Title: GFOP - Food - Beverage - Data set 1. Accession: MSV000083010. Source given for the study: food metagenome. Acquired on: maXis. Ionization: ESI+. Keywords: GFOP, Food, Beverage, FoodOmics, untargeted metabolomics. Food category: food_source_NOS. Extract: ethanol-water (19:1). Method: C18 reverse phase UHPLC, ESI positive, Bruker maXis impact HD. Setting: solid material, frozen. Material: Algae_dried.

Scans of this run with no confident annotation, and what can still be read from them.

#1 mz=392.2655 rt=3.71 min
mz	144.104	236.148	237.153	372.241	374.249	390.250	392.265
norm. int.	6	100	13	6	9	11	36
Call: Tentative formulas, best first: C19H38NO7+ (score 0.31, explains 54%).

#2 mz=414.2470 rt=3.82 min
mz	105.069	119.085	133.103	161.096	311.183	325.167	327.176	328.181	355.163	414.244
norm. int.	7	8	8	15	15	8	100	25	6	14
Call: Fragments with one fitting formula: 119.085 C9H11+, 105.069 C8H9+. Tentative formulas, best first: C25H36NO2S+ (score 0.22, explains 72%).

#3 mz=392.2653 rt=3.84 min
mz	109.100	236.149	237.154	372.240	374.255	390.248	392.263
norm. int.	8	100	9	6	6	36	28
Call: Tentative formulas, best first: C19H38NO7+ (score 0.85, explains 69%). Top candidate: [M+H]+ of C19H37NO7.
